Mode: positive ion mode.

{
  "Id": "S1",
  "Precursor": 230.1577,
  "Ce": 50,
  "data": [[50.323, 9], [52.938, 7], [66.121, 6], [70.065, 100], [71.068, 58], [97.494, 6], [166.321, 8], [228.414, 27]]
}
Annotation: Ion C11H21N2O3+, likely [M+H]+ of C11H20N2O3; structure open. Class: Carboxylic acids and derivatives. The selected precursor is its M+1 isotope peak. Confidence 0.74. Observed at 0.2 min.

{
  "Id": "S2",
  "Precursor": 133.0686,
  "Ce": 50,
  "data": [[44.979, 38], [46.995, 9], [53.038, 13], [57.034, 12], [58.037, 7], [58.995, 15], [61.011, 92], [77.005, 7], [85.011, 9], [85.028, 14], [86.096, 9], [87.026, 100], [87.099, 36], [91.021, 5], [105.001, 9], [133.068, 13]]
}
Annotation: Composition C5H10NO3+; not identified further. The selected precursor is its M+1 isotope peak. The spectrum may be mixed. Observed at 0.5 min.

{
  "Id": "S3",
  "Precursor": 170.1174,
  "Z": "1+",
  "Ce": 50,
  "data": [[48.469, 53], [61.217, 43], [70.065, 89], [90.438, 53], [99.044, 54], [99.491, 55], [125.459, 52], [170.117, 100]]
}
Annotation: Ion C9H16NO2+, likely [M+H]+ of C9H15NO2; structure open. Much of the strong signal is not assigned to this ion. Observed at 0.6 min.

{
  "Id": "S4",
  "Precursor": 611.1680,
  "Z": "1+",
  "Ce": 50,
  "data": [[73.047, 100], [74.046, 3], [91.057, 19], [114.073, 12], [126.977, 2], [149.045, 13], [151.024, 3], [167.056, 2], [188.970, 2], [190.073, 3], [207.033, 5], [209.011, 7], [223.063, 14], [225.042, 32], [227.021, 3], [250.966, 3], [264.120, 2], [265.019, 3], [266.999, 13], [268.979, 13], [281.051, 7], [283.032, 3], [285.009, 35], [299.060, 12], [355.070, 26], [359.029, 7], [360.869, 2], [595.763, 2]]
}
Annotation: Reads as siloxane background ion. Confidence 0.95. Observed at 0.7 min.

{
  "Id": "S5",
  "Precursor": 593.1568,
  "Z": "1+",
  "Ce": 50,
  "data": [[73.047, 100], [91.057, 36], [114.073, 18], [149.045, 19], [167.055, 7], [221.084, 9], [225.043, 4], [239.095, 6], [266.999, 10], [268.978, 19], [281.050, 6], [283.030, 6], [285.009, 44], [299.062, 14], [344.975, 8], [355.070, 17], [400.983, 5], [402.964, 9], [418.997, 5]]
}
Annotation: Reads as siloxane background ion. Confidence 0.95. Observed at 0.7 min.

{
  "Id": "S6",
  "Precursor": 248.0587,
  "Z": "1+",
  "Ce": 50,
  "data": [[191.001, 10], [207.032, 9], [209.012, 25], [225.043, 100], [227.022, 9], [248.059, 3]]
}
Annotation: Reads as siloxane background ion. Confidence 0.95. Observed at 0.7 min.

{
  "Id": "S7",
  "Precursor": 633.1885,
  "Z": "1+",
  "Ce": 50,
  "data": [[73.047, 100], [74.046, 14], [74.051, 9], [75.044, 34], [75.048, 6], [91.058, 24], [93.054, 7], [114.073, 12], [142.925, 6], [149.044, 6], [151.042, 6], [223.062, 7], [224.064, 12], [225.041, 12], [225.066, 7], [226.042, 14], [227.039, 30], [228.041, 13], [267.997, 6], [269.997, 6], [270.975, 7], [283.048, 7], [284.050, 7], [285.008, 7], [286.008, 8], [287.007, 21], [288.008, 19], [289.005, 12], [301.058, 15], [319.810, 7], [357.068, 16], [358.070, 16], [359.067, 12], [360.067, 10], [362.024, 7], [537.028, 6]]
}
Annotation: Fragments with one fitting formula: 149.044 C5H9O5+, 75.044 C3H7O2+. No formula scored well. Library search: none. Observed at 0.7 min.

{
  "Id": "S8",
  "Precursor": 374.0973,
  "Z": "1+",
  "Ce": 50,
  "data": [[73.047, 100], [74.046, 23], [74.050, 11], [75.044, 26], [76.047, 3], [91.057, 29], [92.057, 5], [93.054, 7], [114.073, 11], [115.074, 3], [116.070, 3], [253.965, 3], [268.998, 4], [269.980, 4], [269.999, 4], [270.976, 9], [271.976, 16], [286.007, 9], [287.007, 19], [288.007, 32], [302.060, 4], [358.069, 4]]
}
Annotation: Fragments with one fitting formula: 93.054 C3H9O3+, 75.044 C3H7O2+. No formula scored well. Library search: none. Observed at 0.7 min.

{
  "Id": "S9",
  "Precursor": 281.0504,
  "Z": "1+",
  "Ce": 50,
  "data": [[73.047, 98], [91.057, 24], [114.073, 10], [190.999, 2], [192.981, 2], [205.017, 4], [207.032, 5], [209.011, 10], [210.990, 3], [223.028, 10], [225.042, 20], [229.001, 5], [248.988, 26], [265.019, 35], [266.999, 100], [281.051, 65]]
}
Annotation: Reads as siloxane background ion. Confidence 0.95. Observed at 0.7 min.

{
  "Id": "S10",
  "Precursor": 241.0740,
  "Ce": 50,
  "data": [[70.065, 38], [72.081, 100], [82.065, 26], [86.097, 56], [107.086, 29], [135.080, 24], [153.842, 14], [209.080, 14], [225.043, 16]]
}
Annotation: Fragments with one fitting formula: 135.080 C9H11O+, 107.086 C8H11+, 86.097 C5H12N+, 82.065 C5H8N+, 72.081 C4H10N+, 70.065 C4H8N+. Often a marker: 86.097 (leucine or isoleucine immonium), 70.065 (proline immonium); isomers are possible. Tentative formulas, best first: C11H14ClN2O2+, score 0.17. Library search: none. Observed at 0.7 min.

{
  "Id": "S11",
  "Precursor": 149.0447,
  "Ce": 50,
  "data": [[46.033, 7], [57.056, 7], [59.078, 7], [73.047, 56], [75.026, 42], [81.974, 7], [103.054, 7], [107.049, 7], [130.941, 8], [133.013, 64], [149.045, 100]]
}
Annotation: Ion formula probably C5H9O5+. Possibly formed in the source. Observed at 0.7 min.

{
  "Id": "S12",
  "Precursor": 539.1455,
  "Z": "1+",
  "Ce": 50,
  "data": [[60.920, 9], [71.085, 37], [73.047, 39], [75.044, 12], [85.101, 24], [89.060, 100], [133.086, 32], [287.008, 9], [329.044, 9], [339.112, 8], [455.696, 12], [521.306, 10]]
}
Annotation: Fragments with one fitting formula: 133.086 C6H13O3+, 89.060 C4H9O2+, 85.101 C6H13+, 75.044 C3H7O2+, 71.085 C5H11+. Often a marker: 133.086 (polyethylene glycol unit), 89.060 (polyethylene glycol unit); isomers are possible. No formula scored well. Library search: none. Observed at 0.7 min.

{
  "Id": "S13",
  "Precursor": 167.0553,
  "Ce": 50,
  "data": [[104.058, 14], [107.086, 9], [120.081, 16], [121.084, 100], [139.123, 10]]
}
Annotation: No formula scored well. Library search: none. Observed at 0.7 min.

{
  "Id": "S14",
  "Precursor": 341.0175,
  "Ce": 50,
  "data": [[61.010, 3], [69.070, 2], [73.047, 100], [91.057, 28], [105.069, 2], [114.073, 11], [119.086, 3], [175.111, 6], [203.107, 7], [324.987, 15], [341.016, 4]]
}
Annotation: Reads as metal adduct ion. Confidence 0.82. Observed at 0.7 min.

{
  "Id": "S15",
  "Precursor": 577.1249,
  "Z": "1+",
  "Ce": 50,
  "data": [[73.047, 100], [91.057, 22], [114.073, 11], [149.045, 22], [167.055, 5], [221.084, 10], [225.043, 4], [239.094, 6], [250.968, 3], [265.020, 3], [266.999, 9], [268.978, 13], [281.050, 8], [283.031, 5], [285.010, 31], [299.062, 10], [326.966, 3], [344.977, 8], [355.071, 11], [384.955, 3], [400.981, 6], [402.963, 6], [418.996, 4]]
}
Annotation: Reads as siloxane background ion. Confidence 0.95. Observed at 0.7 min.

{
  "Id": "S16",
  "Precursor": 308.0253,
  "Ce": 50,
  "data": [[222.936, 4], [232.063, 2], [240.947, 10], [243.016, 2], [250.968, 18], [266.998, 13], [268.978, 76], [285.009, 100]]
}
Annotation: Reads as siloxane background ion. Confidence 0.95. Observed at 0.7 min.

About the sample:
Acquired on: Thermo Orbitrap Exploris 240
Run type: pooled QC
Run details: material: Bacterial cells
Project: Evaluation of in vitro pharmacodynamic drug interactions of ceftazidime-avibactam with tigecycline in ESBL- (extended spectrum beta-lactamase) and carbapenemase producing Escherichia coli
